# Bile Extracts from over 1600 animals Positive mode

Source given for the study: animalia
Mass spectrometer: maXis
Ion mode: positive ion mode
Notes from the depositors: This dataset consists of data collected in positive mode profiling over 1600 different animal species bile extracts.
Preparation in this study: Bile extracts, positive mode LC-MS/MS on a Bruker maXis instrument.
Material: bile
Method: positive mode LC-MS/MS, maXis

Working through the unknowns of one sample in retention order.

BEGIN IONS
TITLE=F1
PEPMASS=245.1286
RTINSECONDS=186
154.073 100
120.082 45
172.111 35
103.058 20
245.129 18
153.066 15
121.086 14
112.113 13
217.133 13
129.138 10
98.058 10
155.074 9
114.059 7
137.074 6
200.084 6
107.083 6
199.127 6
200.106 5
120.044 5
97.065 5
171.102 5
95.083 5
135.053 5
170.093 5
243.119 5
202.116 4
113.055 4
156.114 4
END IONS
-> [M+H]+ of C14H16N2O2; a weak lead is cyclo(L-Phe-D-Pro), O=C1NC(Cc2ccccc2)C(=O)N2CCCC12 or something close to it.
Candidates, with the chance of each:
  cyclo(L-Phe-D-Pro), O=C1NC(Cc2ccccc2)C(=O)N2CCCC12 as [M+H]+, p=66%
  Prolylyphenylalanine, O=C(O)C(Cc1ccccc1)NC(=O)C1CCCN1 as [M+H-H2O]+, p=6%
  not listed, p=28%
Fragment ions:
  245.129 = C14H17N2O2+ (precursor)
  217.133 = C13H17N2O+
  200.106 = C13H14NO+
  172.111 = C12H14N+
  153.066 = C7H9N2O2+
  120.044 = C7H6NO+
  107.083 = C3H11N2O2+
  98.058 = C5H8NO+
  97.065 = C6H9O+

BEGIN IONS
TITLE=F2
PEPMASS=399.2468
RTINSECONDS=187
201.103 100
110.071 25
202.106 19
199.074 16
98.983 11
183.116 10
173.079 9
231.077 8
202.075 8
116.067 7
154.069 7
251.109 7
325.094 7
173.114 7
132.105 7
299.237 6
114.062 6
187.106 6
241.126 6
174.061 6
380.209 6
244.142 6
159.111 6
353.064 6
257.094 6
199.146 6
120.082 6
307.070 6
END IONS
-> Likely Tri(butoxyethyl)phosphate, CCCCOCCOP(=O)(OCCOCCCC)OCCOCCCC or a close isomer (C18H39O7P, [M+H]+). A better scan would help confirm this.
Candidates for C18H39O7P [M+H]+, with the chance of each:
  Tri(butoxyethyl)phosphate, CCCCOCCOP(=O)(OCCOCCCC)OCCOCCCC, p=40%
  tris[1-(2-methylpropoxy)ethyl] phosphate, CC(C)COC(C)OP(=O)(OC(C)OCC(C)C)OC(C)OCC(C)C, p=6%
  not listed, p=54%
Fragment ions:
  199.146 = C15H19+
  183.116 = C14H15+
  98.983 = H4O4P+

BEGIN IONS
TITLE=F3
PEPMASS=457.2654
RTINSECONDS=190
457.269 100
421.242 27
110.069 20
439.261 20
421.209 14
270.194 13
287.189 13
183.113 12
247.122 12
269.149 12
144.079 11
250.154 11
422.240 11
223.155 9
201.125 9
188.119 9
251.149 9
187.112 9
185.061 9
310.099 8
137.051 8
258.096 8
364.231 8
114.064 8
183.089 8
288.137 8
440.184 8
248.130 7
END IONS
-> Tentative composition C21H37N4O7+. A better scan would help confirm this.
Fragment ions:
  457.269 = C21H37N4O7+ (precursor)
  421.242 = C21H33N4O5+
  364.231 = C17H34NO7+
  269.149 = C13H21N2O4+
  258.096 = C11H16NO6+
  250.154 = C13H20N3O2+
  247.122 = C17H15N2+
  201.125 = C9H17N2O3+
  187.112 = C13H15O+
  185.061 = C12H9O2+
  183.113 = C9H15N2O2+
  144.079 = C10H10N+

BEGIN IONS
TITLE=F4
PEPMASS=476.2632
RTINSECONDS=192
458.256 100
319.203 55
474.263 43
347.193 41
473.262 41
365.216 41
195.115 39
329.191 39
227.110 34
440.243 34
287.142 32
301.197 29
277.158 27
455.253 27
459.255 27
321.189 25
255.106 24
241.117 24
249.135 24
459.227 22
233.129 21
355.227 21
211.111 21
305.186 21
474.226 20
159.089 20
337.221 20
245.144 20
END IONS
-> Tentative composition C26H38NO7+.
Fragment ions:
  458.256 = C26H36NO6+
  440.243 = C26H34NO5+
  355.227 = C23H31O3+
  337.221 = C16H33O7+
  329.191 = C24H25O+
  321.189 = C15H29O7+
  319.203 = C23H27O+
  301.197 = C23H25+
  211.111 = C15H15O+

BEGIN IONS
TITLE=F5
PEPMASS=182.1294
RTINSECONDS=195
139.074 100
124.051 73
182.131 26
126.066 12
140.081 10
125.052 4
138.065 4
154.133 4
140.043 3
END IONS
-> Ion C9H16N3O+, likely [M+H]+ of C9H15N3O; structure open. A better scan would help confirm this.
Fragment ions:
  140.081 = C6H10N3O+
  126.066 = C5H8N3O+
  124.051 = C5H6N3O+

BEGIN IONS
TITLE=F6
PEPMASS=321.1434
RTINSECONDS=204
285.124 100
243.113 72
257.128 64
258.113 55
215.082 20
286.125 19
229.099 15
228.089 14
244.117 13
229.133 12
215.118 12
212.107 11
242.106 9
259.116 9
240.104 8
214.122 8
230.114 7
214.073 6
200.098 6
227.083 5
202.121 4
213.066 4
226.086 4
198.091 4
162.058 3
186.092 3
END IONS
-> Tentative composition C16H21N2O5+. Another ion of the same compound would help confirm this.
Fragment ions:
  285.124 = C16H17N2O3+
  258.113 = C15H16NO3+
  257.128 = C15H17N2O2+
  243.113 = C14H15N2O2+
  240.104 = C15H14NO2+
  229.133 = C14H17N2O+
  229.099 = C13H13N2O2+
  227.083 = C13H11N2O2+
  215.118 = C13H15N2O+
  215.082 = C12H11N2O2+
  214.122 = C14H16NO+
  212.107 = C14H14NO+
  202.121 = C13H16NO+

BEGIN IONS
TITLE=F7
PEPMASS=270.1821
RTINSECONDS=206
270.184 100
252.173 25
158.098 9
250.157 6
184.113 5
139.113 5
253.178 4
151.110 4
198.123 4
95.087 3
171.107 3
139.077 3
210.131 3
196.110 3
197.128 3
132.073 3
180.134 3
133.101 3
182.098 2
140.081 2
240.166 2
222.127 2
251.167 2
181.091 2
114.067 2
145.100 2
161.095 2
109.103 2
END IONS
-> Tentative composition C18H24NO+. A better scan would help confirm this.

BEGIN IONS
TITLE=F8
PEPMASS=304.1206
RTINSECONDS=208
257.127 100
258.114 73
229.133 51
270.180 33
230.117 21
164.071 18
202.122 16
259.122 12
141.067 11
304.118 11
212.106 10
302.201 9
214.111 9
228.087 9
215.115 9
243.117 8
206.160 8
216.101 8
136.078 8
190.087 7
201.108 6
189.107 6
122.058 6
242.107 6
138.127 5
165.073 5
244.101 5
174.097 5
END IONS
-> Tentative composition C16H18NO5+. Another ion of the same compound would help confirm this. Some main peaks are unassigned, so the spectrum may be mixed.

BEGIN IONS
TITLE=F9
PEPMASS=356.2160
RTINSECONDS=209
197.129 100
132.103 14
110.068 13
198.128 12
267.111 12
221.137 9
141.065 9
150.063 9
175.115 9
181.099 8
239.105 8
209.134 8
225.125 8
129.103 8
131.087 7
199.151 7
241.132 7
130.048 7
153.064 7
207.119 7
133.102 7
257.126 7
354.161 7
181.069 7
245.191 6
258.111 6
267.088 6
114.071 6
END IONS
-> Ion C17H30N3O5+, likely [M+H]+ of C17H29N3O5; structure open. A better scan would help confirm this.
Candidates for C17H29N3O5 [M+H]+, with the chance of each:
  CCC(C)C(NC(=O)C(NC(=O)C1CCC(=O)N1)C(C)CC)C(=O)O (in silico), p=4%
  CCC(C)C(NC(=O)C(CC(C)C)NC(=O)C1CCC(=O)N1)C(=O)O (in silico), p=4%
  CC(C)CC(NC(=O)C(CC(C)C)NC(=O)C1CCC(=O)N1)C(=O)O (in silico), p=3%
  not listed, p=89%
Fragment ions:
  257.126 = C15H17N2O2+
  241.132 = C15H17N2O+
  209.134 = C16H17+
  198.128 = C14H16N+
  197.129 = C10H17N2O2+
  153.064 = C7H9N2O2+
  141.065 = C6H9N2O2+
  133.102 = C10H13+
  132.103 = C6H14NO2+
  130.048 = C5H8NO3+
  129.103 = C6H13N2O+

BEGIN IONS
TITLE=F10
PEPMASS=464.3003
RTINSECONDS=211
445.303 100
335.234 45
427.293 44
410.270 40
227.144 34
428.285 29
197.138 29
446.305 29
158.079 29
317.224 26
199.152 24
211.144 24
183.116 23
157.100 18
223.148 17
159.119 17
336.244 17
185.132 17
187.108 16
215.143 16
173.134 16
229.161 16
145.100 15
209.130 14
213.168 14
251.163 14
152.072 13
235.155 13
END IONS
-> Ion C26H42NO6+, likely [M+H]+ of C26H41NO6; structure open.

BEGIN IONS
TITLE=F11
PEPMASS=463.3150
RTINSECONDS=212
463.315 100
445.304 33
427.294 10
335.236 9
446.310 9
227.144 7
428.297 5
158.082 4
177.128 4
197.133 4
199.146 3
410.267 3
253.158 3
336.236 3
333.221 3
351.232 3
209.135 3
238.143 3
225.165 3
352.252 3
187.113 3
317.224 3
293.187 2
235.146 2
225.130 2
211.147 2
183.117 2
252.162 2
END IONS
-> Tentative composition C26H43N2O5+.
Fragment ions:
  463.315 = C26H43N2O5+ (precursor)
  445.304 = C26H41N2O4+
  427.294 = C26H39N2O3+
  410.267 = C26H36NO3+
  351.232 = C24H31O2+
  335.236 = C24H31O+
  333.221 = C24H29O+
  293.187 = C16H25N2O3+
  253.158 = C18H21O+
  238.143 = C13H20NO3+
  235.146 = C18H19+
  227.144 = C16H19O+
  225.165 = C17H21+
  211.147 = C16H19+
  199.146 = C15H19+
  197.133 = C15H17+
  183.117 = C14H15+
  177.128 = C12H17O+
  158.082 = C7H12NO3+

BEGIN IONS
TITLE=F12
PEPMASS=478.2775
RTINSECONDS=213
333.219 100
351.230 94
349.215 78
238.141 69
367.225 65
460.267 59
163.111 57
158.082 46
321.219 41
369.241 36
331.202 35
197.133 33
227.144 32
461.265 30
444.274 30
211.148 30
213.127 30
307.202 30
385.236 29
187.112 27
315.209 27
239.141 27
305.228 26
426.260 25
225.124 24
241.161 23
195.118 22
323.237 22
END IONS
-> Tentative composition C26H40NO7+.
Fragment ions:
  460.267 = C26H38NO6+
  385.236 = C24H33O4+
  369.241 = C24H33O3+
  367.225 = C24H31O3+
  351.230 = C24H31O2+
  349.215 = C24H29O2+
  333.219 = C24H29O+
  331.202 = C24H27O+
  323.237 = C23H31O+
  321.219 = C23H29O+
  315.209 = C24H27+
  305.228 = C23H29+
  241.161 = C17H21O+
  239.141 = C17H19O+
  227.144 = C16H19O+
  213.127 = C15H17O+
  211.148 = C16H19+
  197.133 = C15H17+
  195.118 = C15H15+
  187.112 = C13H15O+
  163.111 = C11H15O+
  158.082 = C7H12NO3+

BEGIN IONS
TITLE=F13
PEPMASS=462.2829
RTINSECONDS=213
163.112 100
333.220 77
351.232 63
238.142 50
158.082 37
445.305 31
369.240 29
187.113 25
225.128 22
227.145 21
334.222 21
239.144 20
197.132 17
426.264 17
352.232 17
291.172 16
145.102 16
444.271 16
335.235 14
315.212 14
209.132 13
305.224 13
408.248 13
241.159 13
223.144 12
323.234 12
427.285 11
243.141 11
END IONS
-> Ion formula C26H40NO6+; adduct and structure open. Class: Steroids and steroid derivatives. A better scan would help confirm this.
Fragment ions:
  444.271 = C26H38NO5+
  426.264 = C26H36NO4+
  369.240 = C24H33O3+
  351.232 = C24H31O2+
  335.235 = C24H31O+
  333.220 = C24H29O+
  323.234 = C23H31O+
  315.212 = C24H27+
  305.224 = C23H29+
  241.159 = C17H21O+
  238.142 = C13H20NO3+
  227.145 = C16H19O+
  225.128 = C16H17O+
  209.132 = C16H17+
  197.132 = C15H17+
  187.113 = C13H15O+
  163.112 = C11H15O+
  158.082 = C7H12NO3+
  145.102 = C11H13+

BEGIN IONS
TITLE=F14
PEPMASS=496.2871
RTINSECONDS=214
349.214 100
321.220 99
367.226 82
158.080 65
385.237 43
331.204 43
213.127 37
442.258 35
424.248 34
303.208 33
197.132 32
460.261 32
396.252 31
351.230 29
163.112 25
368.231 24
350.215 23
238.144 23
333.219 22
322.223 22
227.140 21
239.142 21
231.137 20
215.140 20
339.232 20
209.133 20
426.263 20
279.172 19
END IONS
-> Tentative composition C26H42NO8+. Another ion of the same compound would help confirm this.
Fragment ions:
  442.258 = C26H36NO5+
  424.248 = C26H34NO4+
  396.252 = C25H34NO3+
  385.237 = C24H33O4+
  367.226 = C24H31O3+
  351.230 = C24H31O2+
  349.214 = C24H29O2+
  339.232 = C23H31O2+
  333.219 = C24H29O+
  331.204 = C24H27O+
  321.220 = C23H29O+
  303.208 = C23H27+
  239.142 = C17H19O+
  238.144 = C13H20NO3+
  231.137 = C15H19O2+
  213.127 = C15H17O+
  209.133 = C16H17+
  197.132 = C15H17+
  163.112 = C11H15O+
  158.080 = C7H12NO3+

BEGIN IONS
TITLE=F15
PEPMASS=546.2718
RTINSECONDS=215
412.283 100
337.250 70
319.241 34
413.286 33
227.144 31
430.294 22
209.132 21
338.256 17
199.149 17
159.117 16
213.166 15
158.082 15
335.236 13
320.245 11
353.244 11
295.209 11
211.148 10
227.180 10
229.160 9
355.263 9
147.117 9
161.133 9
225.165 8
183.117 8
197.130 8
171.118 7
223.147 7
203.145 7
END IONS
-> [M+H]+ of C26H43NO9S; a weak lead is CC(CCC(=O)NCC(=O)O)C1CCC2C3C(O)CC4CC(OS(=O)(=O)O)CCC4(C)C3CC(O)C12C or something close to it. Class: Steroids and steroid derivatives.
Candidates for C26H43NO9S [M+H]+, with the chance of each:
  CC(CCC(=O)NCC(=O)O)C1CCC2C3C(O)CC4CC(OS(=O)(=O)O)CCC4(C)C3CC(O)C12C, p=19%
  CC(CCC(=O)NCC(=O)O)C1CCC2C3C(OS(=O)(=O)O)CC4CC(O)CCC4(C)C3CC(O)C12C, p=6%
  not listed, p=75%
Fragment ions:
  430.294 = C23H44NO4S+
  353.244 = C24H33O2+
  337.250 = C24H33O+
  335.236 = C24H31O+
  319.241 = C24H31+
  223.147 = C17H19+
  213.166 = C13H25S+
  211.148 = C16H19+
  209.132 = C16H17+
  203.145 = C11H23OS+
  199.149 = C15H19+
  183.117 = C14H15+
  161.133 = C12H17+
  159.117 = C12H15+
  158.082 = C7H12NO3+
  147.117 = C11H15+
